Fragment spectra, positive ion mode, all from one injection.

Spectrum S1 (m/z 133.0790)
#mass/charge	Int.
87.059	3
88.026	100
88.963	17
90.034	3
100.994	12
Ion formula probably C5H13N2S+. This scan alone may not settle the call. Much of the strong signal is not assigned to this ion. Elutes at 578 s.

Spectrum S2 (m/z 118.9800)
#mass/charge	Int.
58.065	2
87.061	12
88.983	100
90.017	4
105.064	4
Reads as inorganic or metal-containing ion. This scan alone may not settle the call. Confidence 0.78. Elutes at 579 s.

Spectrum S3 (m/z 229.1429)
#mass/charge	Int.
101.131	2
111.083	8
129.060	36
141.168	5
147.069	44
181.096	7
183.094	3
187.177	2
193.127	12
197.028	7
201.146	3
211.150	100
Ion formula C12H21O4+; adduct and structure open. This scan alone may not settle the call. Much of the strong signal is not assigned to this ion. Elutes at 579 s.

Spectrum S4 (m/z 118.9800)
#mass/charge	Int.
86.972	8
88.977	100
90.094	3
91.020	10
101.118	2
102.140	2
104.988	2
Reads as inorganic or metal-containing ion. Confidence 0.80. Elutes at 579 s.

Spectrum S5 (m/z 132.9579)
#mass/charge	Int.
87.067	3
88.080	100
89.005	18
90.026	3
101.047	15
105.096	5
Reads as inorganic or metal-containing ion. This scan alone may not settle the call. Confidence 0.75. Elutes at 580 s.

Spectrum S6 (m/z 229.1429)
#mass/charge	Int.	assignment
83.113	4
101.120	3
111.073	8
129.078	38
147.081	42	C10H11O+ loss of C2H10O3
181.128	7
183.144	3
193.182	12
197.003	8
199.111	2
201.053	3
211.133	100	C12H19O3+ loss of H2O
Ion formula probably C12H21O4+. This scan alone may not settle the call. Confidence 0.84. Elutes at 580 s.

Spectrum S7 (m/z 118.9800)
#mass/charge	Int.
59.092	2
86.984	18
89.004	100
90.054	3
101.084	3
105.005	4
Reads as inorganic or metal-containing ion. This scan alone may not settle the call. Confidence 0.78. Elutes at 581 s.

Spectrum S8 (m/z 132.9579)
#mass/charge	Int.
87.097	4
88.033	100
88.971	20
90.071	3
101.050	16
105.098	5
Reads as inorganic or metal-containing ion. This scan alone may not settle the call. Confidence 0.70. Elutes at 581 s.

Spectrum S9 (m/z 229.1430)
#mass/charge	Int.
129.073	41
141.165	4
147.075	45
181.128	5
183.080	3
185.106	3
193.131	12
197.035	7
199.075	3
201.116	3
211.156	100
Ion formula probably C12H21O4+. This scan alone may not settle the call. Much of the strong signal is not assigned to this ion. Elutes at 581 s.

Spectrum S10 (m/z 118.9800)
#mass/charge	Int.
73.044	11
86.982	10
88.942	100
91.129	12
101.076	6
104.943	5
Reads as inorganic or metal-containing ion. This scan alone may not settle the call. Confidence 0.78. Elutes at 582 s.

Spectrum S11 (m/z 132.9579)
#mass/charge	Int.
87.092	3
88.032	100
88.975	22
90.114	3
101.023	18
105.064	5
Reads as inorganic or metal-containing ion. This scan alone may not settle the call. Confidence 0.70. Elutes at 582 s.

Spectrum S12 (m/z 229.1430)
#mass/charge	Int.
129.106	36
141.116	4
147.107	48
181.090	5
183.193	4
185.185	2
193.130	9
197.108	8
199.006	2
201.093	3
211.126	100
Ion formula probably C12H21O4+. This scan alone may not settle the call. Much of the strong signal is not assigned to this ion. Elutes at 582 s.

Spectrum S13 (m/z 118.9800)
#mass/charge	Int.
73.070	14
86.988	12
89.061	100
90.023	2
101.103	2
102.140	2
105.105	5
Reads as inorganic or metal-containing ion. This scan alone may not settle the call. Confidence 0.78. Elutes at 583 s.

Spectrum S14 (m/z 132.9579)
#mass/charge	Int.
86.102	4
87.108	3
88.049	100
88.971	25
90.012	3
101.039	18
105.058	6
Reads as inorganic or metal-containing ion. This scan alone may not settle the call. Confidence 0.68. Elutes at 583 s.

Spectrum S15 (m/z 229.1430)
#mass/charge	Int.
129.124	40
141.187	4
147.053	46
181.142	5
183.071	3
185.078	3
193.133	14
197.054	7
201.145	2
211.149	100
Ion formula C12H21O4+; adduct and structure open. This scan alone may not settle the call. Much of the strong signal is not assigned to this ion. Elutes at 583 s.

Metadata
Sample origin: Homo sapiens
Instrument: LTQ Orbitrap Velos (Thermo Scientific)
Material: maternal plasma
Title: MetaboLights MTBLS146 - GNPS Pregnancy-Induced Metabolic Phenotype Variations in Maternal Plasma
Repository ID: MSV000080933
